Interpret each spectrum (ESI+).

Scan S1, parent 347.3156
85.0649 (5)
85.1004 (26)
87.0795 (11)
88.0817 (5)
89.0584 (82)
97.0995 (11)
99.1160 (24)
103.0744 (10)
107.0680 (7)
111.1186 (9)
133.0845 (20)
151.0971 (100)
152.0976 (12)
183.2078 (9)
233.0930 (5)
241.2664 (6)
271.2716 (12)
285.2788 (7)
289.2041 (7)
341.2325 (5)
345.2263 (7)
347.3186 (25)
C20H43O4+; most likely C20H42O4 as [M+H]+. No structure assigned. A better scan would help confirm this. (p = 0.85). tR 430 s.
Structure candidates for C20H42O4 [M+H]+, most likely first: 2-[2-(2-tetradecoxyethoxy)ethoxy]ethanol, CCCCCCCCCCCCCCOCCOCCOCCO 34% | 2-[2-(2-tetradecan-5-yloxyethoxy)ethoxy]ethanol, CCCCCCCCCC(CCCC)OCCOCCOCCO 3% | something else 63%

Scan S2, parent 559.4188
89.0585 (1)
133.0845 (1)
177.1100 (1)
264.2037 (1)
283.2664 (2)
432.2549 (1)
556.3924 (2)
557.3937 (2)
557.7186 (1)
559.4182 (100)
Best ion formula, uncertain: C29H60NaO8+. A better scan would help confirm this. tR 432 s.

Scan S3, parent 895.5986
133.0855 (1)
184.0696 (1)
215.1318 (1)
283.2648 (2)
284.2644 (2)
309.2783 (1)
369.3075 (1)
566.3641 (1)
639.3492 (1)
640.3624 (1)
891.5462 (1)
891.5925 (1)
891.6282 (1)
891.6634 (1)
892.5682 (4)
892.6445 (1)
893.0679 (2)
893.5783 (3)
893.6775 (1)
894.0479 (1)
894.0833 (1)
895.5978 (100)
Best ion formula, uncertain: C44H88NaO16+. This ion alone may not settle the call. tR 433 s.

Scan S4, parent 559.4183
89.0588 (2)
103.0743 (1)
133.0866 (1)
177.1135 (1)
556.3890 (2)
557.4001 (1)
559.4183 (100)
Best ion formula, uncertain: C29H60NaO8+. A better scan would help confirm this. tR 433 s.

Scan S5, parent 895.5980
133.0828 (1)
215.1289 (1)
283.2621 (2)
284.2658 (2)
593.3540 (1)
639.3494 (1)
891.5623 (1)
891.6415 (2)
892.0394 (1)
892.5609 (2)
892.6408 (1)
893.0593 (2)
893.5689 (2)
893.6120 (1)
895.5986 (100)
Best ion formula, uncertain: C44H88NaO16+. This ion alone may not settle the call. tR 433 s.

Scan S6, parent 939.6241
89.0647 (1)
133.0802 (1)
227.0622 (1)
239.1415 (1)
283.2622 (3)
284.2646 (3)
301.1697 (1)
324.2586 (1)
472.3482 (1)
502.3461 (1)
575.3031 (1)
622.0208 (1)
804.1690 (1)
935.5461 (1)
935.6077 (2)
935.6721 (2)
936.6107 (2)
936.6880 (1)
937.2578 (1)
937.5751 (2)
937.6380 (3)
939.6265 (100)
Best ion formula, uncertain: C46H92NaO17+. A better scan would help confirm this. tR 434 s.

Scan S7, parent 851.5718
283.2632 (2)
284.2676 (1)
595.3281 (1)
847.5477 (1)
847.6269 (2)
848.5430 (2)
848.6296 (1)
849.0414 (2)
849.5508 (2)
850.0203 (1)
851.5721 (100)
Best ion formula, uncertain: C42H84NaO15+. This ion alone may not settle the call. tR 434 s.

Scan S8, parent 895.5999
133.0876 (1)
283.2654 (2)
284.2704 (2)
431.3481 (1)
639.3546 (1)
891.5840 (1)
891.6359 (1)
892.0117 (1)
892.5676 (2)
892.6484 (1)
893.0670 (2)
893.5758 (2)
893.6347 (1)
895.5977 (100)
Best ion formula, uncertain: C44H88NaO16+. This ion alone may not settle the call. tR 434 s.

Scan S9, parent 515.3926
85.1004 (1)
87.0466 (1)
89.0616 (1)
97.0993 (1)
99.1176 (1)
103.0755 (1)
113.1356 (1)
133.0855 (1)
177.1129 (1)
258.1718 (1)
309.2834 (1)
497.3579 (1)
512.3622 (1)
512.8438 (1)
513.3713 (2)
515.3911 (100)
Best ion formula, uncertain: C27H56NaO7+. A better scan would help confirm this. tR 434 s.

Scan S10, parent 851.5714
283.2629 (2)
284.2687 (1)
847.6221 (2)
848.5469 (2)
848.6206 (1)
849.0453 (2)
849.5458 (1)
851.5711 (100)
Best ion formula, uncertain: C42H84NaO15+. This ion alone may not settle the call. tR 435 s.

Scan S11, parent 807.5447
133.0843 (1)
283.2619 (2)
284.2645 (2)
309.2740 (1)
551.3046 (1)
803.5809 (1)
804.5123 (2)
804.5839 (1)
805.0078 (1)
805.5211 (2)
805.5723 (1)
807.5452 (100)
Best ion formula, uncertain: C40H80NaO14+. This ion alone may not settle the call. tR 435 s.

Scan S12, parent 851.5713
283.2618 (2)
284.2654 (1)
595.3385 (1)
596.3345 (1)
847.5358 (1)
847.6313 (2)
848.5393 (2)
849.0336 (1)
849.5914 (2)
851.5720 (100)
Best ion formula, uncertain: C42H84NaO15+. This ion alone may not settle the call. tR 436 s.

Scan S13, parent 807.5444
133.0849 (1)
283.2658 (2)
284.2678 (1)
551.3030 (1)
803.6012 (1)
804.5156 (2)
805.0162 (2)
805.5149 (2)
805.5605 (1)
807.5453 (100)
Best ion formula, uncertain: C40H80NaO14+. This ion alone may not settle the call. tR 437 s.

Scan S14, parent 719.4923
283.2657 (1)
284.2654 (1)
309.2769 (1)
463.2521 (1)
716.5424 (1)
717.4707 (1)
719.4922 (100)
Best ion formula, uncertain: C36H72NaO12+. A better scan would help confirm this. tR 438 s.

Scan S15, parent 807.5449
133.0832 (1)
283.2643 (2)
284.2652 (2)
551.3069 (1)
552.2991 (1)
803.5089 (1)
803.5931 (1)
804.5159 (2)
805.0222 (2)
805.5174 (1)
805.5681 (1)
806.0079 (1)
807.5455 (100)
Best ion formula, uncertain: C40H80NaO14+. This ion alone may not settle the call. tR 438 s.
